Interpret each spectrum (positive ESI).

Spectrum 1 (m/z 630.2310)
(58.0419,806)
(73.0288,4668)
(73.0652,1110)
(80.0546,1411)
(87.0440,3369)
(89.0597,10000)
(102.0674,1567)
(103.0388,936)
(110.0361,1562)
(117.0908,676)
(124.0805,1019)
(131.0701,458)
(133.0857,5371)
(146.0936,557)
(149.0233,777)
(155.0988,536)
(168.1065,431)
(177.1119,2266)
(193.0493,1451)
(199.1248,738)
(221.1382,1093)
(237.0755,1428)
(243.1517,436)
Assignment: By mass alone: 117.0908 C6H13O2+, 103.0388 C4H7O3+, 89.0597 C4H9O2+, 87.0440 C4H7O2+, 73.0652 C4H9O+, 73.0288 C3H5O2+. Possible markers: 89.0597 (polyethylene glycol unit). Ranked ion formulas (unconfirmed): C28H41NO13P+ (92% of fragment height). The spectrum may be mixed. tR 682 s. Energy setting: 30.

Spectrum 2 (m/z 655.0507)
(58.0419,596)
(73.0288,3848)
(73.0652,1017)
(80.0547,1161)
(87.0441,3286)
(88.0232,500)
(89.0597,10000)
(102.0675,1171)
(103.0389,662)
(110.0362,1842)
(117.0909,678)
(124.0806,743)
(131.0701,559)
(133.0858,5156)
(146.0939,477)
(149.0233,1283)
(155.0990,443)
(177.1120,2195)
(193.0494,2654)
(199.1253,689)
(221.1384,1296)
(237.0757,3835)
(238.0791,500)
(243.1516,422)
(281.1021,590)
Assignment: By mass alone: 131.0701 C6H11O3+, 117.0909 C6H13O2+, 103.0389 C4H7O3+, 89.0597 C4H9O2+, 87.0441 C4H7O2+, 73.0652 C4H9O+, 73.0288 C3H5O2+. Possible markers: 89.0597 (polyethylene glycol unit). Ranked ion formulas (unconfirmed): C17H24N2O23P+ (93% of fragment height). The spectrum may be mixed. tR 683 s. Energy setting: 30.

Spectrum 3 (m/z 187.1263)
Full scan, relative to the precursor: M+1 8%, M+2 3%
(83.0857,2152) [C6H11+]
(88.0216,10000) [C3H6NS+ (loss of C6H13N)]
(142.0686,600) [C7H12NS+ (loss of C2H7N)]
(187.1262,4146) [C9H19N2S+ (precursor)]
Assignment: Tentatively 3-cyclohexyl-1,1-dimethylthiourea, CN(C)C(=S)NC1CCCCC1 or a related isomer (C9H18N2S, [M+H]+). tR 683 s. Energy setting: 30.
Candidates for C9H18N2S [M+H]+, with the chance of each: 3-cyclohexyl-1,1-dimethylthiourea, CN(C)C(=S)NC1CCCCC1: 0.47 | something else: 0.53

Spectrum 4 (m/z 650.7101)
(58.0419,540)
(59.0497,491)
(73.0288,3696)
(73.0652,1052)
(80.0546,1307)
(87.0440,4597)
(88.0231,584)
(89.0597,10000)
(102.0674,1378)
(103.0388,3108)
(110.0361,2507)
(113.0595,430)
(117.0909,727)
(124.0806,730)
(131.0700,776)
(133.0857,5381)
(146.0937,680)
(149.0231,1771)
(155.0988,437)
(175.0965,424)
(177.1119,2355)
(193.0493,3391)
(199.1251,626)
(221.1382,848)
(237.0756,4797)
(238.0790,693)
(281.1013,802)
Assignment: By mass alone: 131.0700 C6H11O3+, 117.0909 C6H13O2+, 103.0388 C4H7O3+, 89.0597 C4H9O2+, 87.0440 C4H7O2+, 73.0652 C4H9O+, 73.0288 C3H5O2+. Possible markers: 89.0597 (polyethylene glycol unit). The spectrum may be mixed. tR 684 s. Energy setting: 30.

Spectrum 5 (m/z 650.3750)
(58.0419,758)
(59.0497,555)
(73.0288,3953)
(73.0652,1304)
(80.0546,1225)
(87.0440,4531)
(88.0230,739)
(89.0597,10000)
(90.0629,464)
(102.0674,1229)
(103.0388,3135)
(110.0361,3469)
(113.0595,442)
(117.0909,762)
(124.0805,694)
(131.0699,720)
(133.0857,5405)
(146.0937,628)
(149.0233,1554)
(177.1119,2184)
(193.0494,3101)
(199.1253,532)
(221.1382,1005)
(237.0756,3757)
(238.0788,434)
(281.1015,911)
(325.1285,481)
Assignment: Ranked ion formulas (unconfirmed): C31H56NO13+ (90% of fragment height). Top candidate: [M+NH4]+ of C31H52O13. Assuming C31H56NO13+: main product ions: 325.1285 C16H21O7+, 281.1015 C14H17O6+, 237.0756 C12H13O5+, 221.1382 C10H21O5+, 193.0494 C10H9O4+, 177.1119 C8H17O4+, 149.0233 C8H5O3+, 131.0699 C6H11O3+, 117.0909 C6H13O2+, 113.0595 C6H9O2+, 103.0388 C4H7O3+, 89.0597 C4H9O2+, 87.0440 C4H7O2+, 73.0652 C4H9O+, 73.0288 C3H5O2+, 59.0497 C3H7O+. The spectrum may be mixed. tR 685 s. Energy setting: 30.

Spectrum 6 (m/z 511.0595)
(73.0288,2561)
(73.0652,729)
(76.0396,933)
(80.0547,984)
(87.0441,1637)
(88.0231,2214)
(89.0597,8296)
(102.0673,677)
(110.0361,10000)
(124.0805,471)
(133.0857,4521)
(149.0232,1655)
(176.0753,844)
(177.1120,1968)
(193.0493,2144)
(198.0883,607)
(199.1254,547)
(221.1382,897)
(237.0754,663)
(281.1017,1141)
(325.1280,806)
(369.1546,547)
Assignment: By mass alone: 89.0597 C4H9O2+, 87.0441 C4H7O2+, 76.0396 C2H6NO2+, 73.0652 C4H9O+, 73.0288 C3H5O2+. Possible markers: 89.0597 (polyethylene glycol unit). The spectrum may be mixed. tR 687 s. Energy setting: 30.

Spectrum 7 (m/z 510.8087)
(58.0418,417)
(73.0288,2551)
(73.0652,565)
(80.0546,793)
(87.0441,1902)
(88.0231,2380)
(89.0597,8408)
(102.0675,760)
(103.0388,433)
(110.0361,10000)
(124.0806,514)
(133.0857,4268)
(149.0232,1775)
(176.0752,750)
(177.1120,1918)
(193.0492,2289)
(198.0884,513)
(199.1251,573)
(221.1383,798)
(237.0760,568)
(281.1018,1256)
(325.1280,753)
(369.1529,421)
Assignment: By mass alone: 89.0597 C4H9O2+, 87.0441 C4H7O2+, 73.0652 C4H9O+, 73.0288 C3H5O2+. Possible markers: 89.0597 (polyethylene glycol unit). The spectrum may be mixed. tR 688 s. Energy setting: 30.

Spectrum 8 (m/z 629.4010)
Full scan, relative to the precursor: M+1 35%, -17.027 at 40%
(73.0288,4595) [C3H5O2+]
(73.0652,1009) [C4H9O+]
(76.0396,1989) [C2H6NO2+]
(80.0546,1088)
(87.0441,3909) [C4H7O2+]
(88.0230,902)
(89.0597,8071) [C4H9O2+]
(102.0674,934)
(103.0389,1548) [C4H7O3+]
(110.0361,3354) [C6H6O2+•]
(124.0803,783)
(133.0857,4539)
(149.0232,902) [C8H5O3+]
(158.0810,1016) [C7H12NO3+]
(175.1479,908) [C13H19+]
(177.1122,1920) [C8H17O4+]
(193.0492,1381) [C10H9O4+]
(201.1635,1411) [C15H21+]
(215.1797,1084) [C16H23+]
(221.1382,826) [C10H21O5+]
(237.0754,804) [C12H13O5+]
(321.2577,1252) [C24H33+]
(339.2679,1968) [C24H35O+]
(399.3248,1035) [C27H43O2+]
(414.2999,10000)
(415.3029,922)
(432.3103,6484) [C26H42NO4+]
(450.3207,2620) [C26H44NO5+]
Assignment: Best ion formula, uncertain: C32H57N2O10+. Class: Steroids and steroid derivatives. tR 689 s. Energy setting: 30.

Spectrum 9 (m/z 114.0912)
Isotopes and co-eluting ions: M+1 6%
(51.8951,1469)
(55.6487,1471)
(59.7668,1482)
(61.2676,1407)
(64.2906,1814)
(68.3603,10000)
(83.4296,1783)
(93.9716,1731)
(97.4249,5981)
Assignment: Ion formula C6H12NO+; adduct and structure open. This scan alone may not settle the call. Much of the strong signal is not assigned to this ion. tR 689 s. Energy setting: 30.

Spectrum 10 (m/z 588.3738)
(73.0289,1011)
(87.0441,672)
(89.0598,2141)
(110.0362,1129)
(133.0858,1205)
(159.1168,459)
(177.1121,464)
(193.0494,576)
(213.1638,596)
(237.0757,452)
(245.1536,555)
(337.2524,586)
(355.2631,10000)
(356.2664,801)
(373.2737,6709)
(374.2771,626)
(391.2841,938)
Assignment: Ion formula C30H54NO10+; adduct and structure open. Much of the strong signal is not assigned to this ion. The spectrum may be mixed. tR 690 s. Energy setting: 30.

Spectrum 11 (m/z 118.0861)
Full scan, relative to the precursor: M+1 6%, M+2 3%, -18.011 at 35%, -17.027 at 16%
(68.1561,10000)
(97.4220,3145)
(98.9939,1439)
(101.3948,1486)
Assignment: Best ion formula, uncertain: C5H12NO2+. This scan alone may not settle the call. Much of the strong signal is not assigned to this ion. tR 690 s. Energy setting: 30.

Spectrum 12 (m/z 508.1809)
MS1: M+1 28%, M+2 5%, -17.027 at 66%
(73.0288,1471) [C3H5O2+]
(80.0547,413)
(87.0441,1074) [C4H7O2+]
(88.0230,784)
(89.0597,2656) [C4H9O2+]
(103.0387,444) [C4H7O3+]
(110.0361,2537) [C6H6O2+•]
(133.0857,1320)
(149.0232,4680) [C8H5O3+]
(177.1120,577) [C8H17O4+]
(193.0493,10000) [C10H9O4+]
(194.0527,490)
(237.0755,9194) [C12H13O5+]
(238.0788,481)
(255.0858,1070) [C12H15O6+]
(281.1017,5786) [C14H17O6+]
(325.1272,408) [C16H21O7+]
(341.0652,1356)
(359.0759,854) [C18H15O8+]
(385.0912,6909)
(386.0943,611)
(429.1176,6401) [C22H21O9+ (loss of C2H9NO2)]
(430.1207,625)
(473.1437,7104) [C24H25O10+ (loss of H2O + NH3)]
(474.1470,827)
Assignment: Ion C24H30NO11+, likely [M+NH4]+ of C24H26O11; structure open. tR 690 s. Energy setting: 30.

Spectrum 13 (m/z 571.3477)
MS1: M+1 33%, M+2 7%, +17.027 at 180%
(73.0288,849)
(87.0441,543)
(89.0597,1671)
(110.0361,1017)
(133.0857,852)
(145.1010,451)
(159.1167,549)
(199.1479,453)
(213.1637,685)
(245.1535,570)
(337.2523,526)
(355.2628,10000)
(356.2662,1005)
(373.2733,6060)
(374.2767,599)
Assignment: Ion C30H51O10+, likely [M+H]+ of C30H50O10; structure open. Much of the strong signal is not assigned to this ion. tR 690 s. Energy setting: 30.

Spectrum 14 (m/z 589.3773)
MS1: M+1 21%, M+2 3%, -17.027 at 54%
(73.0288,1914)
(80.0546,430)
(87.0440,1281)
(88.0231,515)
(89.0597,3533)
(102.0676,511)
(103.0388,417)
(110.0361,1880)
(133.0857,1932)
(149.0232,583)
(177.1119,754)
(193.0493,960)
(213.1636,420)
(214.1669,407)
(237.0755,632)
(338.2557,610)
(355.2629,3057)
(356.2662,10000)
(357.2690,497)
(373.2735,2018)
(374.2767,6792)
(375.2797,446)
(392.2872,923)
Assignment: Ion formula C30H54NO10+; adduct and structure open. The selected precursor is its M+1 isotope peak. tR 691 s. Energy setting: 30.

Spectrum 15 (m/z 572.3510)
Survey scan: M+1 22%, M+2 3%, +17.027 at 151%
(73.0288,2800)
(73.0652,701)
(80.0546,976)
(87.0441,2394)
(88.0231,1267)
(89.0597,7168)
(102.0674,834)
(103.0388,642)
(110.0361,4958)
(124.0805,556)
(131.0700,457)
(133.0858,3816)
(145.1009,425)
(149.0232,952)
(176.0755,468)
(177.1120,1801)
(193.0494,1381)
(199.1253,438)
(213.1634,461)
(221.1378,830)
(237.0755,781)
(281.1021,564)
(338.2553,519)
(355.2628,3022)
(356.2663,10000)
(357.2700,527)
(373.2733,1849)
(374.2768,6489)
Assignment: Ion formula C30H51O10+; adduct and structure open. The selected precursor is its M+1 isotope peak. tR 691 s. Energy setting: 30.

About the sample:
Mass spectrometer: Thermo Scientific Q Exactive Plus
Repository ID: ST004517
